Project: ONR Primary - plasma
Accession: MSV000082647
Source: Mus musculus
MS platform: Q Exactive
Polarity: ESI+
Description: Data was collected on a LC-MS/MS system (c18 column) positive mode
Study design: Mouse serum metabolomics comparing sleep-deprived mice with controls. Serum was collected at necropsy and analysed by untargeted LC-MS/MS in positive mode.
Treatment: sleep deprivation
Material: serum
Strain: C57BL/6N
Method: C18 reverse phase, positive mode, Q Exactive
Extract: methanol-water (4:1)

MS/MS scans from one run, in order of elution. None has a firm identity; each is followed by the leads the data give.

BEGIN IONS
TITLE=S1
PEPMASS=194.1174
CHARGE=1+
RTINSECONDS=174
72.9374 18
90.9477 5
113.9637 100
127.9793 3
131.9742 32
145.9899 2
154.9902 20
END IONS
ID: Composition C11H16NO2+; not identified further. A better scan would help confirm this. Much of the strong signal is not assigned to this ion.

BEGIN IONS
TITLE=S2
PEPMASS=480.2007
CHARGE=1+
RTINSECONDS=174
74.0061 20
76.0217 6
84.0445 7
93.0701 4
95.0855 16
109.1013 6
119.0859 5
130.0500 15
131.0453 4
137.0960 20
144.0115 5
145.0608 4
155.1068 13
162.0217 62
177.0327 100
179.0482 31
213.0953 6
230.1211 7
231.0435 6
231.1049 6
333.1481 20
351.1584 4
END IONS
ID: Likely formula C19H33N3O9S ([M+H]+, ion C19H34N3O9S+). A better scan would help confirm this.
Candidates for C19H33N3O9S [M+H]+, with the chance of each: CCCCCC(O)C(CC(=O)O)SCC(NC(=O)CCC(N)C(=O)O)C(=O)NCC(=O)O (in silico) 0.13; something else 0.87
Assigned peaks: 74.0061: C2H4NS+; 76.0217: C2H6NS+; 84.0445: C4H6NO+; 93.0701: C7H9+; 95.0855: C7H11+; 109.1013: C8H13+; 119.0859: C9H11+; 130.0500: C5H8NO3+; 131.0453: C4H7N2O3+; 137.0960: C9H13O+; 144.0115: C5H6NO2S+; 145.0608: C5H9N2O3+; 155.1068: C9H15O2+; 162.0217: C5H8NO3S+; 230.1211: C11H20NO2S+; 231.1049: C11H19O3S+; 333.1481: C14H25N2O5S+ (loss of C5H9NO4); 351.1584: C14H27N2O6S+ (loss of C5H7NO3)

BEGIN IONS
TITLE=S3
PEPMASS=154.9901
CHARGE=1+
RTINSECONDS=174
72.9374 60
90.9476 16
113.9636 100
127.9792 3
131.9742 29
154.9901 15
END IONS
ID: Likely inorganic or metal-containing ion.
